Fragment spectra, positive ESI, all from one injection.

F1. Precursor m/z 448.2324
119.086 999 C9H11+
135.081 577 C9H11O+
117.070 398 C9H9+
151.075 187 C9H11O2+
133.065 186 C9H9O+
129.055 111 C6H9O3+
69.034 103 C4H5O+
107.085 77 C8H11+
111.044 50 C6H7O2+
267.139 47 C18H19O2+
93.070 45 C7H9+
147.065 44 C6H11O4+
125.096 43 C8H13O+
83.049 42 C5H7O+
277.215 41 C18H29O2+
85.029 41 C4H5O2+
251.143 34
105.070 33
67.055 32
154.000 30
99.044 29
109.101 27
57.034 24
81.070 22
83.086 22
295.226 21
307.227 20
97.065 20
Result: Ion C24H34NO7+, likely [M+NH4]+ of C24H30O7; structure open. (p = 0.74). tR 9.5 min.

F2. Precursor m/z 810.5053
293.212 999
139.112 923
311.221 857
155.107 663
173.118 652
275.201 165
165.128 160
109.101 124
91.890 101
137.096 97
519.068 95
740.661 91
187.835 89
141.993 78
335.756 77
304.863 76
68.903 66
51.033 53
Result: By mass alone: 173.118 C9H17O3+, 155.107 C9H15O2+, 139.112 C9H15O+, 137.096 C9H13O+, 109.101 C8H13+. No formula scored well. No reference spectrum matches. tR 9.3 min.

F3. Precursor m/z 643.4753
173.117 999 C9H17O3+
155.107 919 C9H15O2+
277.217 770 C18H29O2+
109.101 521 C8H13+
295.227 492 C18H31O3+
195.138 394 C12H19O2+
67.055 266 C5H7+
81.070 206 C6H9+
149.133 204 C11H17+
95.086 178 C7H11+
213.149 171 C12H21O3+
151.112 133 C10H15O+
93.070 132 C7H9+
107.086 131 C8H11+
97.101 118 C7H13+
259.206 116 C18H27O+
135.117 116 C10H15+
167.107 113 C10H15O2+
189.112 110 C9H17O4+
133.101 108 C10H13+
171.102 101 C9H15O3+
125.096 94 C8H13O+
137.096 83 C9H13O+
147.117 82 C11H15+
121.101 80 C9H13+
149.096 74 C10H13O+
71.086 72 C5H11+
91.054 70 C7H7+
Result: Ion formula probably C36H67O9+. Another ion of the same compound would help confirm this. (p = 0.51). tR 9.2 min.

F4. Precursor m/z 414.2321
293.211 999 C18H29O3+
223.133 154 C13H19O3+
275.201 132 C18H27O2+
95.049 122 C6H7O+
151.112 105 C10H15O+
163.112 73 C11H15O+
149.097 49 C10H13O+
414.233 47 precursor
177.128 35
125.097 32
137.097 31
135.117 26
93.070 25
83.086 25
109.101 21
147.080 21
119.086 21
81.070 21
Result: Ion formula probably C21H36NO5S+. A better scan would help confirm this. (p = 0.59). tR 9.5 min.

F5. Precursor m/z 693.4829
293.212 999 C18H29O3+
121.101 285 C9H13+
211.133 256 C12H19O3+
167.107 251 C10H15O2+
275.202 238 C18H27O2+
181.123 223 C11H17O2+
311.222 211 C18H31O4+
149.096 210 C10H13O+
139.112 192 C9H15O+
329.234 186 C18H33O5+
135.117 178 C10H15+
95.086 175 C7H11+
151.112 166 C10H15O+
113.097 161 C7H13O+
173.118 147 C9H17O3+
67.055 144 C5H7+
185.118 134 C10H17O3+
81.070 132 C6H9+
109.102 126 C8H13+
193.123 118 C12H17O2+
133.102 108 C10H13+
93.070 107 C7H9+
155.107 103 C9H15O2+
119.086 101 C9H11+
137.097 97 C9H13O+
107.086 95 C8H11+
125.096 91 C8H13O+
199.133 90 C11H19O3+
Result: Ion formula probably C36H69O12+. (p = 0.74). tR 9.3 min.
Chance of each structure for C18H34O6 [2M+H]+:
  CCCCCC(O)C(O)C1OC1C(O)CCCCCCCC(=O)O 14%
  not listed 86%

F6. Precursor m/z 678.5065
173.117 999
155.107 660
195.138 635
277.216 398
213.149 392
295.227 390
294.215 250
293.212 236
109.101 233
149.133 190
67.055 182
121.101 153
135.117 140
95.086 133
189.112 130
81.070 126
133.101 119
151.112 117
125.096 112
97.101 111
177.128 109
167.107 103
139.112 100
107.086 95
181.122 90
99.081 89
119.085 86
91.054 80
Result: Formula candidates: C36H73NO8P+ (95% of fragment height); C38H68N3O7+ (100% of fragment height). If right, neutral C36H72NO8P, [M+H]+. If C36H73NO8P+: peaks explained: 295.227 C18H31O3+, 293.212 C18H29O3+, 277.216 C18H29O2+, 213.149 C12H21O3+, 195.138 C12H19O2+, 189.112 C9H17O4+, 181.122 C11H17O2+, 177.128 C12H17O+, 173.117 C9H17O3+, 167.107 C10H15O2+, 155.107 C9H15O2+, 151.112 C10H15O+, 149.133 C11H17+, 139.112 C9H15O+, 135.117 C10H15+, 133.101 C10H13+, 125.096 C8H13O+, 121.101 C9H13+, 119.085 C9H11+, 109.101 C8H13+, 107.086 C8H11+, 99.081 C6H11O+, 97.101 C7H13+, 95.086 C7H11+, 91.054 C7H7+, 81.070 C6H9+, 67.055 C5H7+. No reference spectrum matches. tR 9.3 min.

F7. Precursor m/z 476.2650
119.086 999 C9H11+
135.080 451 C9H11O+
117.070 276 C9H9+
133.065 140 C9H9O+
151.075 117 C9H11O2+
69.034 76 C4H5O+
129.055 59 C6H9O3+
251.143 47 C18H19O+
267.139 43 C18H19O2+
297.134 40
111.044 37
107.085 37
83.049 29
431.207 28
279.123 23
147.065 22
281.139 21
85.029 21
Result: Ion formula probably C26H38NO7+. (p = 0.61). tR 9.4 min.

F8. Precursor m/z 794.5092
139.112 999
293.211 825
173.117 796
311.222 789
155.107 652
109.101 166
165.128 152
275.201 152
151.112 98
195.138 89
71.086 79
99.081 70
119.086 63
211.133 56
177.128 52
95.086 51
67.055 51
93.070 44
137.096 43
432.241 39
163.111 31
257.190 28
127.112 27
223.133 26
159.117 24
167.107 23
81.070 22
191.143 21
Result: By mass alone: 173.117 C9H17O3+, 165.128 C11H17O+, 155.107 C9H15O2+, 151.112 C10H15O+, 139.112 C9H15O+, 119.086 C9H11+, 109.101 C8H13+, 99.081 C6H11O+, 95.086 C7H11+, 71.086 C5H11+, 67.055 C5H7+. No formula scored well. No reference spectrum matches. tR 9.3 min.

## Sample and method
Source given for the study: 818|Bacteroides thetaiotaomicron
Instrument: Q Exactive
Preparation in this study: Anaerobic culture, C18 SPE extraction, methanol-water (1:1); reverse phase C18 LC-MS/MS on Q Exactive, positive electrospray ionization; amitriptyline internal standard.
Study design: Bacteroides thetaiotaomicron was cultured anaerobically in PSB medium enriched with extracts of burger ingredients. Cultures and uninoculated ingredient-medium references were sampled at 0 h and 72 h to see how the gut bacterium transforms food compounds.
This injection: medium: PSB; extract: C18 SPE, methanol-water (1:1); treatment: Tomato extract; method: C18 reverse phase, positive mode, Q Exactive; time: 72 h
Project: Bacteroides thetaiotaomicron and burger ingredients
